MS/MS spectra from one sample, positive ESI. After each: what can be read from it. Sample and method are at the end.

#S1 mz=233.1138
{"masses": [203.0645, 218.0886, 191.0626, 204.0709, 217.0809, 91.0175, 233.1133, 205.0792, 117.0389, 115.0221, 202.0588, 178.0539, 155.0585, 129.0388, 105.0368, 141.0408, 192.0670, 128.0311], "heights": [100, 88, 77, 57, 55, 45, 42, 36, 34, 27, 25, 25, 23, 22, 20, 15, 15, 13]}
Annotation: No annotation. Retention time: 2.8 min.

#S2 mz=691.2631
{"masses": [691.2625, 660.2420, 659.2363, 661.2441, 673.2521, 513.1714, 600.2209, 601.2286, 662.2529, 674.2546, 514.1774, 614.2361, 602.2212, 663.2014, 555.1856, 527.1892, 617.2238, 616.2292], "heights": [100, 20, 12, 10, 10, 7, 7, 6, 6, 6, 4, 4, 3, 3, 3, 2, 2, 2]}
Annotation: Neutral losses: H2O to 673.2521, CH4O to 659.2363, C2H5NO2 to 616.2292. Retention time: 2.9 min.

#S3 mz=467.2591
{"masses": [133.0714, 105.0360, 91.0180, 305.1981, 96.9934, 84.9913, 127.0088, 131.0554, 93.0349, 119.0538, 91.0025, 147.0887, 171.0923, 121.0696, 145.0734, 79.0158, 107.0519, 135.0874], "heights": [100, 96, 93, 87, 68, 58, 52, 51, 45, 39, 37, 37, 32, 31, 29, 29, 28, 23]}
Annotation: Unknown. Retention time: 3.1 min.

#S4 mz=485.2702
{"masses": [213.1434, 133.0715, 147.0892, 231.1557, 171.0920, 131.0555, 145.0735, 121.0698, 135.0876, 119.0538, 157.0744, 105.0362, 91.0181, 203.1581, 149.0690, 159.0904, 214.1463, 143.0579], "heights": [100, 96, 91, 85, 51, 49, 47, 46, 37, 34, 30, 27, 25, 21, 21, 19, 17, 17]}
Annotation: Small ions: 171.0920 C11H11N2+. Retention time: 3.1 min.

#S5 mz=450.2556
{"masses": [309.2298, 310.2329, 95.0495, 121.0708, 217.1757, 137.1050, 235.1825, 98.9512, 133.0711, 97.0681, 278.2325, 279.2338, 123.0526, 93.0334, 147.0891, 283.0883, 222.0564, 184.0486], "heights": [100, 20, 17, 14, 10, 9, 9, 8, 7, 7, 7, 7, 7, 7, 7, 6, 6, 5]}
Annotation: Small ions: 95.0495 C6H7O+, 93.0334 C6H5O+. Retention time: 3.2 min.

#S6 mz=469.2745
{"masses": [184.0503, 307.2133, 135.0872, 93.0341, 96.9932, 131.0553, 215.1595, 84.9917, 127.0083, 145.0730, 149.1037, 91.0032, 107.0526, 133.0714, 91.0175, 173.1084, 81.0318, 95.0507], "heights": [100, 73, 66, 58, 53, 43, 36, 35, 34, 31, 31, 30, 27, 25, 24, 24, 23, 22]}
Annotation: No annotation. Retention time: 3.2 min.

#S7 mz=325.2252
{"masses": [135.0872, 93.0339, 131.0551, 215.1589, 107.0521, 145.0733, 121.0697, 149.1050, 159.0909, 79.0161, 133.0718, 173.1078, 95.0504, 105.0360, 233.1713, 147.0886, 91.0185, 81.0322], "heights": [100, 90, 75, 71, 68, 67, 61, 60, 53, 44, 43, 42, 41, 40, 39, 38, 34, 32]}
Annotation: Small ions: 173.1078 C11H13N2+, 93.0339 C6H5O+. Retention time: 3.2 min.

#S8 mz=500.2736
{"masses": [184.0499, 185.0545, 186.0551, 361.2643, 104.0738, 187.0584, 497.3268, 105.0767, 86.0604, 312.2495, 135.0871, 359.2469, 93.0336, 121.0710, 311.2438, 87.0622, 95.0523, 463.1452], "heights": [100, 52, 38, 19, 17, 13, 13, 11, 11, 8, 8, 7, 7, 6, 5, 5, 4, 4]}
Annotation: Small ions: 93.0336 C6H5O+, 86.0604 C4H8NO+. Retention time: 3.3 min.

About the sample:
Organism: Pseudo-nitzschia multistriata
Acquired on: impact HD
Material: cells (endometabolome)
Data set: Pseudo-nitzschia multistriata
Accession: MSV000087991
